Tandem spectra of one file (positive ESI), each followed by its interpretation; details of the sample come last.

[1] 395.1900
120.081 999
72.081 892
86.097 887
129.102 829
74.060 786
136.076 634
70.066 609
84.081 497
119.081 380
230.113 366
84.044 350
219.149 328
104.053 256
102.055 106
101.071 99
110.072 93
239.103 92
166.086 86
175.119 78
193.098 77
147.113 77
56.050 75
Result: Ion formula probably C18H27N4O6+. This scan alone may not settle the call. Elutes at 1.5 min.
Assigned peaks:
  56.050 C3H6N+
  70.066 C4H8N+
  72.081 C4H10N+
  74.060 C3H8NO+
  84.044 C4H6NO+
  84.081 C5H10N+
  86.097 C5H12N+
  101.071 C4H9N2O+
  102.055 C4H8NO2+
  110.072 C5H8N3+
  119.081 C4H11N2O2+
  120.081 C8H10N+
  129.102 C6H13N2O+
  136.076 C8H10NO+
  147.113 C6H15N2O2+
  166.086 C9H12NO2+
  175.119 C6H15N4O2+
  193.098 C10H13N2O2+
  219.149 C13H19N2O+
  230.113 C9H16N3O4+
  239.103 C11H15N2O4+

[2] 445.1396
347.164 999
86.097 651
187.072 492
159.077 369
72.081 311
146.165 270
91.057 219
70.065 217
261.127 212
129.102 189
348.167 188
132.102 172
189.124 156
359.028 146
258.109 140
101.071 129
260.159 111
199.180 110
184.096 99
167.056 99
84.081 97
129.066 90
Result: Ion formula probably C15H30N2O9PS+. Elutes at 1.5 min.
Assigned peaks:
  70.065 C4H8N+
  72.081 C4H10N+
  84.081 C5H10N+
  86.097 C5H12N+
  91.057 C4H11S+
  101.071 C4H9N2O+
  129.066 C5H9N2O2+
  129.102 C6H13N2O+
  132.102 C6H14NO2+
  159.077 C6H11N2O3+
  167.056 C5H11O6+
  184.096 C9H14NO3+
  189.124 C8H17N2O3+
  199.180 C11H23N2O+
  347.164 C15H27N2O5S+ (loss of H3PO4)

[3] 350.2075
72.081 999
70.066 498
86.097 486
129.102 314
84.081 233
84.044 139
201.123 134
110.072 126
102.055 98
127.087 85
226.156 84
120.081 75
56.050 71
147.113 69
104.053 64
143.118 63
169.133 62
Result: Ion formula probably C16H29N3NaO4+. Another ion of the same compound would help confirm this. Elutes at 1.6 min.
Assigned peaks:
  56.050 C3H6N+
  70.066 C4H8N+
  72.081 C4H10N+
  84.044 C4H6NO+
  84.081 C5H10N+
  86.097 C5H12N+
  102.055 C4H8NO2+
  110.072 C5H8N3+
  120.081 C8H10N+
  127.087 C6H11N2O+
  129.102 C6H13N2O+
  143.118 C7H15N2O+
  147.113 C6H15N2O2+
  169.133 C9H17N2O+
  201.123 C9H17N2O3+

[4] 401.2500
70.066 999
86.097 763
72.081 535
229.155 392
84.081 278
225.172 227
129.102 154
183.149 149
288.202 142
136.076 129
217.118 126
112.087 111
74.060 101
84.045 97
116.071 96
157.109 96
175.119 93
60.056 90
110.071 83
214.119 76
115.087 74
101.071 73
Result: Fragments with one fitting formula: 116.071 C5H10NO2+, 115.087 C5H11N2O+, 110.071 C5H8N3+, 101.071 C4H9N2O+, 86.097 C5H12N+, 84.081 C5H10N+, 84.045 C4H6NO+, 74.060 C3H8NO+, 72.081 C4H10N+, 70.066 C4H8N+. Possible markers: 86.097 (leucine or isoleucine immonium), 84.081 (lysine or pipecolate immonium), 70.066 (proline immonium). Elutes at 1.6 min.

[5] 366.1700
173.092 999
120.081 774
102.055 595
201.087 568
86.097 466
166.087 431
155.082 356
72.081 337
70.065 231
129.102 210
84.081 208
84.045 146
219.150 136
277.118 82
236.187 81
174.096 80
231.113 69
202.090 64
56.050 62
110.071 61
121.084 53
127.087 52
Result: Ranked ion formulas (unconfirmed): C14H28N3O6S+ (91% of fragment height). Fragments with one fitting formula: 120.081 C8H10N+, 102.055 C4H8NO2+, 86.097 C5H12N+, 84.081 C5H10N+, 84.045 C4H6NO+, 72.081 C4H10N+, 70.065 C4H8N+, 56.050 C3H6N+. Possible markers: 120.081 (phenylalanine immonium), 86.097 (leucine or isoleucine immonium), 84.081 (lysine or pipecolate immonium). Elutes at 1.6 min.

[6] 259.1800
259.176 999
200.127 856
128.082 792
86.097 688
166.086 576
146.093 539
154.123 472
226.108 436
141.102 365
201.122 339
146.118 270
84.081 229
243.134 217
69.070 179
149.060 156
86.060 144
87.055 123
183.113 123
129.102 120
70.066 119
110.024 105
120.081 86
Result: Fragments with one fitting formula: 120.081 C8H10N+, 87.055 C3H7N2O+, 86.097 C5H12N+, 86.060 C4H8NO+, 84.081 C5H10N+, 70.066 C4H8N+, 69.070 C5H9+. Possible markers: 86.097 (leucine or isoleucine immonium), 84.081 (lysine or pipecolate immonium). Elutes at 1.7 min.

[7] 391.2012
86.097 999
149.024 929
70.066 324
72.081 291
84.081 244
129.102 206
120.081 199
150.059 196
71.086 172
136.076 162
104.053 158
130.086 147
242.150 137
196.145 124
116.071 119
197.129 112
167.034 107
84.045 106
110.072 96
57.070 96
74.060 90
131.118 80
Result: Ranked ion formulas (unconfirmed): C16H31N4O5S+ (100% of fragment height). Fragments with one fitting formula: 136.076 C8H10NO+, 120.081 C8H10N+, 116.071 C5H10NO2+, 86.097 C5H12N+, 84.081 C5H10N+, 84.045 C4H6NO+, 74.060 C3H8NO+, 72.081 C4H10N+, 71.086 C5H11+, 70.066 C4H8N+, 57.070 C4H9+. Possible markers: 136.076 (tyrosine immonium), 120.081 (phenylalanine immonium), 86.097 (leucine or isoleucine immonium). Elutes at 1.8 min.

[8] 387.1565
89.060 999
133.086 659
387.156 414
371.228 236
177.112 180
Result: Ranked ion formulas (unconfirmed): C20H23N2O6+ (82% of fragment height). Fragments with one fitting formula: 89.060 C4H9O2+. Possible markers: 89.060 (polyethylene glycol unit). Elutes at 2.0 min.

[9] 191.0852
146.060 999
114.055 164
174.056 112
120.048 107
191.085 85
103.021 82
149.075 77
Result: Likely formula C7H14N2O2S ([M+H]+, ion C7H15N2O2S+). Some main peaks are unassigned, so the spectrum may be mixed. Elutes at 2.1 min.

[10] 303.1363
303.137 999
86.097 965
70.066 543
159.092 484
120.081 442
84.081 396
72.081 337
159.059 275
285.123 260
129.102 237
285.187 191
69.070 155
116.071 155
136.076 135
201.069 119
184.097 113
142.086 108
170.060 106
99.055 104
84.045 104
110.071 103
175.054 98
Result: Ranked ion formulas (unconfirmed): C13H23N2O4S+ (87% of fragment height). Fragments with one fitting formula: 159.092 C10H11N2+, 136.076 C8H10NO+, 120.081 C8H10N+, 116.071 C5H10NO2+, 99.055 C4H7N2O+, 86.097 C5H12N+, 84.081 C5H10N+, 84.045 C4H6NO+, 72.081 C4H10N+, 70.066 C4H8N+, 69.070 C5H9+. Possible markers: 159.092 (tryptophan immonium), 120.081 (phenylalanine immonium), 86.097 (leucine or isoleucine immonium). Elutes at 2.1 min.

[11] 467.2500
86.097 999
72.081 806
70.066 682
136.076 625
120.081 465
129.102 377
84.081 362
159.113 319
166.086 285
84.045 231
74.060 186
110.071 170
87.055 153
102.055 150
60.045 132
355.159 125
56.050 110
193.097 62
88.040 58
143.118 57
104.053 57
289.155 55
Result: Likely formula C22H34N4O7 ([M+H]+, ion C22H35N4O7+). This scan alone may not settle the call. Elutes at 2.1 min.
Assigned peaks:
  56.050 C3H6N+
  60.045 C2H6NO+
  70.066 C4H8N+
  72.081 C4H10N+
  74.060 C3H8NO+
  84.045 C4H6NO+
  84.081 C5H10N+
  86.097 C5H12N+
  87.055 C3H7N2O+
  88.040 C3H6NO2+
  102.055 C4H8NO2+
  110.071 C5H8N3+
  120.081 C8H10N+
  129.102 C6H13N2O+
  136.076 C8H10NO+
  143.118 C7H15N2O+
  159.113 C7H15N2O2+
  166.086 C9H12NO2+
  193.097 C10H13N2O2+
  289.155 C16H21N2O3+

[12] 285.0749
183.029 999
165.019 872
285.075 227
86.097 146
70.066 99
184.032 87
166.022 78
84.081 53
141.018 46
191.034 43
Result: Ranked ion formulas (unconfirmed): C11H14ClN4O3+ (84% of fragment height). Fragments with one fitting formula: 86.097 C5H12N+, 84.081 C5H10N+, 70.066 C4H8N+. Elutes at 2.1 min.

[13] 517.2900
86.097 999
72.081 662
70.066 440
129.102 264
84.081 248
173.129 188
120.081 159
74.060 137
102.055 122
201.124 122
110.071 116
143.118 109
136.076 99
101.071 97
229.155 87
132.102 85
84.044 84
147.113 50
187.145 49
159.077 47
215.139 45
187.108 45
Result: Ranked ion formulas (unconfirmed): C28H41N2O7+ (96% of fragment height). Fragments with one fitting formula: 143.118 C7H15N2O+, 132.102 C6H14NO2+, 120.081 C8H10N+, 102.055 C4H8NO2+, 101.071 C4H9N2O+, 86.097 C5H12N+, 84.081 C5H10N+, 84.044 C4H6NO+, 74.060 C3H8NO+, 72.081 C4H10N+, 70.066 C4H8N+. Possible markers: 120.081 (phenylalanine immonium), 86.097 (leucine or isoleucine immonium), 84.081 (lysine or pipecolate immonium). Elutes at 2.1 min.

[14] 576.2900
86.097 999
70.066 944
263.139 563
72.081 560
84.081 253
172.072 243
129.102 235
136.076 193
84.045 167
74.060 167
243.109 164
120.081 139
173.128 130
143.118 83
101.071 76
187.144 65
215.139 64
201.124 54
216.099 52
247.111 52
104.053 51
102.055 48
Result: Fragments with one fitting formula: 120.081 C8H10N+, 101.071 C4H9N2O+, 86.097 C5H12N+, 84.081 C5H10N+, 84.045 C4H6NO+, 74.060 C3H8NO+, 72.081 C4H10N+, 70.066 C4H8N+. Possible markers: 86.097 (leucine or isoleucine immonium), 84.081 (lysine or pipecolate immonium), 84.045 (glutamate or glutamine fragment). Elutes at 2.1 min.

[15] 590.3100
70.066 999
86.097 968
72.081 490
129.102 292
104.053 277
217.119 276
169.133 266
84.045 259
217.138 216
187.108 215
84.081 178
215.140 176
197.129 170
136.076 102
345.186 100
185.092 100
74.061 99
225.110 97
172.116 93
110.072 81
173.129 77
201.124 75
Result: Fragments with one fitting formula: 136.076 C8H10NO+, 86.097 C5H12N+, 84.081 C5H10N+, 84.045 C4H6NO+, 74.061 C3H8NO+, 72.081 C4H10N+, 70.066 C4H8N+. Possible markers: 86.097 (leucine or isoleucine immonium), 84.081 (lysine or pipecolate immonium), 84.045 (glutamate or glutamine fragment). Elutes at 2.2 min.

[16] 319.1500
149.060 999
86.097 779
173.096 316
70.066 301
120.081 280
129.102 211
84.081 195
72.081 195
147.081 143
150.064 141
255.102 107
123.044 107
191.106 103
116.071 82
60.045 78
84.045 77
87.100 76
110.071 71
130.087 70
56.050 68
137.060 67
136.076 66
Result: Ranked ion formulas (unconfirmed): C13H23N2O7+ (90% of fragment height). If right, neutral C13H22N2O7, [M+H]+. If C13H23N2O7+: assigned ions: 191.106 C12H15O2+, 173.096 C12H13O+, 149.060 C9H9O2+, 147.081 C10H11O+, 137.060 C8H9O2+, 136.076 C8H10NO+, 130.087 C6H12NO2+, 129.102 C6H13N2O+, 123.044 C7H7O2+, 120.081 C8H10N+, 116.071 C5H10NO2+, 86.097 C5H12N+, 84.081 C5H10N+, 84.045 C4H6NO+, 72.081 C4H10N+, 70.066 C4H8N+, 60.045 C2H6NO+, 56.050 C3H6N+. Elutes at 2.2 min.

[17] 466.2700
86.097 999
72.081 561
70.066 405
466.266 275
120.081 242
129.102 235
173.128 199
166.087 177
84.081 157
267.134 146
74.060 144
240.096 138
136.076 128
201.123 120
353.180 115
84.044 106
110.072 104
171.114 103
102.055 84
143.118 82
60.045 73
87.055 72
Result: Ranked ion formulas (unconfirmed): C27H36N3O4+ (92% of fragment height). If right, neutral C27H35N3O4, [M+H]+. If C27H36N3O4+: peaks explained: 267.134 C13H19N2O4+, 201.123 C9H17N2O3+, 173.128 C8H17N2O2+, 171.114 C8H15N2O2+, 166.087 C9H12NO2+, 143.118 C7H15N2O+, 136.076 C8H10NO+, 129.102 C6H13N2O+, 120.081 C8H10N+, 110.072 C5H8N3+, 102.055 C4H8NO2+, 87.055 C3H7N2O+, 86.097 C5H12N+, 84.081 C5H10N+, 84.044 C4H6NO+, 74.060 C3H8NO+, 72.081 C4H10N+, 70.066 C4H8N+, 60.045 C2H6NO+. Elutes at 2.2 min.

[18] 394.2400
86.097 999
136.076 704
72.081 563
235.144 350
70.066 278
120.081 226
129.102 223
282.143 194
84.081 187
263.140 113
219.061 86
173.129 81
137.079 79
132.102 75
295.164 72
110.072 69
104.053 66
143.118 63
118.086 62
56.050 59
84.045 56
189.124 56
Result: Fragments with one fitting formula: 143.118 C7H15N2O+, 132.102 C6H14NO2+, 129.102 C6H13N2O+, 120.081 C8H10N+, 118.086 C5H12NO2+, 86.097 C5H12N+, 84.081 C5H10N+, 84.045 C4H6NO+, 72.081 C4H10N+, 70.066 C4H8N+, 56.050 C3H6N+. Possible markers: 120.081 (phenylalanine immonium), 86.097 (leucine or isoleucine immonium), 84.081 (lysine or pipecolate immonium). Elutes at 2.3 min.

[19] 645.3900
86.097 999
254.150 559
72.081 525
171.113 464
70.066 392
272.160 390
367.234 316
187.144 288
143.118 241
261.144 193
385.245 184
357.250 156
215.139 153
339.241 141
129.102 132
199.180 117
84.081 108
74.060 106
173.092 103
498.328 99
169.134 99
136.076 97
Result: Fragments with one fitting formula: 169.134 C9H17N2O+, 143.118 C7H15N2O+, 136.076 C8H10NO+, 86.097 C5H12N+, 84.081 C5H10N+, 74.060 C3H8NO+, 72.081 C4H10N+, 70.066 C4H8N+. Possible markers: 86.097 (leucine or isoleucine immonium), 70.066 (proline immonium). Elutes at 2.3 min.

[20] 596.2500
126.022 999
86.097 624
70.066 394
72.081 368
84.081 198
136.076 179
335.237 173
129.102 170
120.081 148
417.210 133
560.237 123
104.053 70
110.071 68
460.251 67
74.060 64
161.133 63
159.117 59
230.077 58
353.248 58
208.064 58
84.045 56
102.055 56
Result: Fragments with one fitting formula: 161.133 C12H17+, 159.117 C12H15+, 136.076 C8H10NO+, 120.081 C8H10N+, 102.055 C4H8NO2+, 86.097 C5H12N+, 84.081 C5H10N+, 84.045 C4H6NO+, 74.060 C3H8NO+, 72.081 C4H10N+, 70.066 C4H8N+. Possible markers: 136.076 (tyrosine immonium), 86.097 (leucine or isoleucine immonium), 84.081 (lysine or pipecolate immonium). Elutes at 2.3 min.

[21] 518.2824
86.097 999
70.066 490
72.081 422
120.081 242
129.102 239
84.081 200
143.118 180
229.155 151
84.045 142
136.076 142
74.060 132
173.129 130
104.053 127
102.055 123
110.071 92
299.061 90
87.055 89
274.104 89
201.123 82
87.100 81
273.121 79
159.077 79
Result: Likely formula C22H39N5O9 ([M+H]+, ion C22H40N5O9+). This scan alone may not settle the call. Elutes at 2.3 min.
Assigned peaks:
  70.066 C4H8N+
  72.081 C4H10N+
  74.060 C3H8NO+
  84.045 C4H6NO+
  84.081 C5H10N+
  86.097 C5H12N+
  87.055 C3H7N2O+
  102.055 C4H8NO2+
  110.071 C5H8N3+
  120.081 C8H10N+
  129.102 C6H13N2O+
  136.076 C8H10NO+
  143.118 C7H15N2O+
  159.077 C6H11N2O3+
  173.129 C8H17N2O2+
  201.123 C9H17N2O3+
  229.155 C11H21N2O3+
  274.104 C10H16N3O6+

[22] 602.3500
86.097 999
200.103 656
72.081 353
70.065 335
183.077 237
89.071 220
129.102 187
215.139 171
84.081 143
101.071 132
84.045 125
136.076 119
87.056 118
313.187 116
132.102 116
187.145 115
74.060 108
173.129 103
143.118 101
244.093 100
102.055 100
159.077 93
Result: Fragments with one fitting formula: 143.118 C7H15N2O+, 102.055 C4H8NO2+, 101.071 C4H9N2O+, 89.071 C3H9N2O+, 87.056 C3H7N2O+, 86.097 C5H12N+, 84.081 C5H10N+, 84.045 C4H6NO+, 74.060 C3H8NO+, 72.081 C4H10N+, 70.065 C4H8N+. Possible markers: 86.097 (leucine or isoleucine immonium), 70.065 (proline immonium). Elutes at 2.3 min.

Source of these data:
Source: Rattus norvegicus
Mass spectrometer: Q Exactive
Preparation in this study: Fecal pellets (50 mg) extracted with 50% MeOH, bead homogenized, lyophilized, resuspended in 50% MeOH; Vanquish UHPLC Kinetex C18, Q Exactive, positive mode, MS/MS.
Material: feces
Title: ONR RatStudy
